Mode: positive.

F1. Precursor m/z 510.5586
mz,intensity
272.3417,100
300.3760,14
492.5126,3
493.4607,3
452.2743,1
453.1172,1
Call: Composition C34H72NO+; not identified further. This scan alone may not settle the call. Much of the strong signal is not assigned to this ion. RT = 71.4 min

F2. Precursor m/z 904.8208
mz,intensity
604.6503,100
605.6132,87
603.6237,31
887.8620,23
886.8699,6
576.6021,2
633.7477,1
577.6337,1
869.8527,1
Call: Tentative composition C57H108NO6+. What was isolated is the M+2 isotope of that ion. RT = 71.2 min

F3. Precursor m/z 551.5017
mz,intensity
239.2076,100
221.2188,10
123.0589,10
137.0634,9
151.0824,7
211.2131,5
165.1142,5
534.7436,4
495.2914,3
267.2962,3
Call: Composition C35H67O4+; not identified further. This scan alone may not settle the call. RT = 71.2 min

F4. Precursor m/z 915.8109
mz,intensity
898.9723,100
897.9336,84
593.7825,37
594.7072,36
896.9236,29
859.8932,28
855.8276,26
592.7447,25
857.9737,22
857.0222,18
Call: Tentative composition C57H107N2O6+. This ion alone may not settle the call. RT = 70.8 min

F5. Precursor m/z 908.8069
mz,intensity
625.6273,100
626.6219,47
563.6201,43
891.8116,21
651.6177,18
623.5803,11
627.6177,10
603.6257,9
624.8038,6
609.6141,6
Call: Tentative composition C59H106NO5+. This ion alone may not settle the call. Estimated probability 0.58. RT = 71.4 min.
Peak assignments: 625.6273: C44H81O+ | 626.6219: C43H80NO+

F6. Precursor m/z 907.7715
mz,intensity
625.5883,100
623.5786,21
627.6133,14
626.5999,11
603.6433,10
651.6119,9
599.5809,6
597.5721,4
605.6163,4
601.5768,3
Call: Tentative composition C57H104NaO6+. RT = 71.4 min.
Peak assignments: 603.6433: C42H83O+ | 625.5883: C41H78NaO2+ | 626.5999: C43H78O2+•

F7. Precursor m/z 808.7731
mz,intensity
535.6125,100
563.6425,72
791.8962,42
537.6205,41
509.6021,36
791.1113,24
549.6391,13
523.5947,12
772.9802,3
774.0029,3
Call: Tentative composition C51H102NO5+. RT = 71.7 min

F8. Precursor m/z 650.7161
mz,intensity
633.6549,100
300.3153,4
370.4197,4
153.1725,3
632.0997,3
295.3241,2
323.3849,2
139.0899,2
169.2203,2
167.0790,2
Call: Reads as inorganic or metal-containing ion. This scan alone may not settle the call. Estimated probability 0.77. RT = 70.3 min

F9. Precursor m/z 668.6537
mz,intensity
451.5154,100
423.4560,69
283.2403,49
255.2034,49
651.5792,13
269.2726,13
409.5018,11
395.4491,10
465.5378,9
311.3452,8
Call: Tentative composition C42H86NO4+. RT = 70.2 min

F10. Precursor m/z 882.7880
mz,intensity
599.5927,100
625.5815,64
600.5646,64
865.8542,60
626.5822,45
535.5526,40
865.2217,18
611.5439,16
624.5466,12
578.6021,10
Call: Tentative composition C57H104NO5+. This scan alone may not settle the call. RT = 71.1 min

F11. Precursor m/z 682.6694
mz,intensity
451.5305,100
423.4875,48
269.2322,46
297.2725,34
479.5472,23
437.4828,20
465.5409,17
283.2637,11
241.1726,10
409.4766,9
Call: Tentative composition C43H88NO4+. This scan alone may not settle the call. Much of the strong signal is not assigned to this ion. RT = 70.6 min

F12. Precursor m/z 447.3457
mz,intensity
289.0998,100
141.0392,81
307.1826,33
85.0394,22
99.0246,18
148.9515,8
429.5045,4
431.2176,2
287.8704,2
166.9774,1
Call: Tentative composition C28H47O4+. This scan alone may not settle the call. Much of the strong signal is not assigned to this ion. RT = 71.3 min

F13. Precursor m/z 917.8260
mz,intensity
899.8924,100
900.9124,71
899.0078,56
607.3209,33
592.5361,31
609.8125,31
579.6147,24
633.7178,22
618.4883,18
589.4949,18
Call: Tentative composition C57H109N2O6+. This scan alone may not settle the call. RT = 71.2 min

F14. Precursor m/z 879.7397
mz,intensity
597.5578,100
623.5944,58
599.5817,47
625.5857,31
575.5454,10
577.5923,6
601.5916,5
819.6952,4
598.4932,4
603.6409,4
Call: Tentative composition C57H99O6+. This scan alone may not settle the call. RT = 70.6 min

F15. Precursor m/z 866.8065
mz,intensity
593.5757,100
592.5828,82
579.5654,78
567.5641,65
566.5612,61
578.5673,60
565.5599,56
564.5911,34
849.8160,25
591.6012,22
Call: Tentative composition C54H106NO6+. What was isolated is the M+2 isotope of that ion. RT = 71.7 min

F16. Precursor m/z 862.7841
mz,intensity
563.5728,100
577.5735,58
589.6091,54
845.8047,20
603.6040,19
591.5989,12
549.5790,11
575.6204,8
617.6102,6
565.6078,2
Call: Composition C54H104NO6+; not identified further. This scan alone may not settle the call. RT = 70.8 min

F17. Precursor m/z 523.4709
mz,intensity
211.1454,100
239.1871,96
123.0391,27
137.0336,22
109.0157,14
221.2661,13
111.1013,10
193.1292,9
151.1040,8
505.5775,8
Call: Composition C33H63O4+; not identified further. This scan alone may not settle the call. Much of the strong signal is not assigned to this ion. RT = 70.5 min

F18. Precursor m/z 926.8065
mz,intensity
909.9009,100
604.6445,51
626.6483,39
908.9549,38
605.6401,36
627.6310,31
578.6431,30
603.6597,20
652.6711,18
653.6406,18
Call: Tentative composition C59H106NO6+. What was isolated is the M+2 isotope of that ion. RT = 70.5 min

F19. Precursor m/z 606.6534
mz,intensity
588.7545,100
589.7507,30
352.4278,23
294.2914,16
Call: Reads as inorganic or metal-containing ion. Estimated probability 0.80. RT = 70.3 min

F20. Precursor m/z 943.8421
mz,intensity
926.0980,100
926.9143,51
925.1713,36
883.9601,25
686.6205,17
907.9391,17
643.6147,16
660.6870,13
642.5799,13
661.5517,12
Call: Tentative composition C59H111N2O6+. This ion alone may not settle the call. RT = 71.3 min

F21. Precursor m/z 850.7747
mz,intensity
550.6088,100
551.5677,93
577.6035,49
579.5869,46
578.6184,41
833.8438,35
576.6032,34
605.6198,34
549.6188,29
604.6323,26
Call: Tentative composition C53H102NO6+. What was isolated is the M+2 isotope of that ion. RT = 70.4 min

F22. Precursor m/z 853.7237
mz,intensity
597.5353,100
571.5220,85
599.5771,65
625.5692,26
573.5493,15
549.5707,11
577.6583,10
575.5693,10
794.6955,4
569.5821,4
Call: Composition C53H98NaO6+; not identified further. This scan alone may not settle the call. RT = 70.6 min

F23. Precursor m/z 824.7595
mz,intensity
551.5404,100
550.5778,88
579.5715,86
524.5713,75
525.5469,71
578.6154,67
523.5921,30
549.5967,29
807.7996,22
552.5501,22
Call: Tentative composition C51H100NO6+. What was isolated is the M+2 isotope of that ion. RT = 70.4 min

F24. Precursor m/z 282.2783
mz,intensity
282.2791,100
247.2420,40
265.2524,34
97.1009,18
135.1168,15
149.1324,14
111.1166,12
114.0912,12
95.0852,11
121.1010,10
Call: Tentatively the lipid FA 18:1 amide (C18H35NO, [M+H]+). Estimated probability 0.61. RT = 71.3 min.
Peak assignments: 95.0852: C7H11+ | 97.1009: C7H13+ | 111.1166: C8H15+ | 114.0912: C6H12NO+ | 121.1010: C9H13+ | 135.1168: C10H15+ | 149.1324: C11H17+ | 247.2420: C18H31+ | 265.2524: C18H33O+ | 282.2791: C18H36NO+ precursor

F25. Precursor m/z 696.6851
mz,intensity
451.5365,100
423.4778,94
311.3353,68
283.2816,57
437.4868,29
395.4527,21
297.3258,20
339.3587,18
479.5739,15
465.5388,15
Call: Tentative composition C44H90NO4+. This scan alone may not settle the call. RT = 71.0 min

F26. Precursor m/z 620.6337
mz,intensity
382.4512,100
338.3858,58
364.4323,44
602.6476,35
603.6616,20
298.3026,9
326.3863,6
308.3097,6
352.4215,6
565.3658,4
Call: Composition C41H82NO2+; not identified further. This scan alone may not settle the call. RT = 70.9 min

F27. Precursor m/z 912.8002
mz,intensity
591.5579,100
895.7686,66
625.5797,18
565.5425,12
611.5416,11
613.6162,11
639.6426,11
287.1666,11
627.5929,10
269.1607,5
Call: Tentative composition C58H106NO6+. Estimated probability 0.84. RT = 70.9 min.
Peak assignments: 287.1666: C21H21N+• | 611.5416: C41H71O3+ | 613.6162: C42H79NO+• | 625.5797: C42H75NO2+• | 627.5929: C39H79O5+ | 639.6426: C45H83O+

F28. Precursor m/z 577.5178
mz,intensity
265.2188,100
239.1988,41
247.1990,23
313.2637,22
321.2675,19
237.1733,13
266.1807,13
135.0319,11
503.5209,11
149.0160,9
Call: Tentative composition C37H69O4+. This scan alone may not settle the call. RT = 70.5 min

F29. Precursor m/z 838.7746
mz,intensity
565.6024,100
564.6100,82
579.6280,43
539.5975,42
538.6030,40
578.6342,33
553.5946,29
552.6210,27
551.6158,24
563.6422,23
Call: Tentative composition C52H102NO6+. What was isolated is the M+2 isotope of that ion. RT = 70.8 min

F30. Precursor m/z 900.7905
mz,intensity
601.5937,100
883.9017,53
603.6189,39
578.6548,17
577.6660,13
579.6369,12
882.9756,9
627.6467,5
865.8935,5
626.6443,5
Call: Tentative composition C57H104NO6+. What was isolated is the M+2 isotope of that ion. RT = 70.6 min

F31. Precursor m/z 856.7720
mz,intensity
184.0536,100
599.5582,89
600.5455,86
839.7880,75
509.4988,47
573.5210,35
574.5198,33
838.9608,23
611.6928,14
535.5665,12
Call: Tentative composition C55H102NO5+. This scan alone may not settle the call. RT = 71.0 min

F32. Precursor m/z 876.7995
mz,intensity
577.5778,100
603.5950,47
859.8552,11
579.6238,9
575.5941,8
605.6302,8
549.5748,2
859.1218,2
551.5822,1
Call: Composition C55H106NO6+; not identified further. This scan alone may not settle the call. Estimated probability 0.94. RT = 71.7 min

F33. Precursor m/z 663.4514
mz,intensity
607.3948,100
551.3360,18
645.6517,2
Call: Composition C42H64O4P+; not identified further. This scan alone may not settle the call. RT = 70.4 min

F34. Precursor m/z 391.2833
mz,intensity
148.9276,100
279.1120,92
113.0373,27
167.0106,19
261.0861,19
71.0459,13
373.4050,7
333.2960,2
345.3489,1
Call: Tentative composition C24H39O4+. This scan alone may not settle the call. Much of the strong signal is not assigned to this ion. RT = 70.3 min

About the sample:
Organism or sample type: Homo sapiens
Instrument: LTQ Orbitrap Velos
This injection: time: 18 hours; method: lipidomics, positive mode; material: Calu-3 2B4 cells; treatment: MERS-CoV delta4b mutant infection
Data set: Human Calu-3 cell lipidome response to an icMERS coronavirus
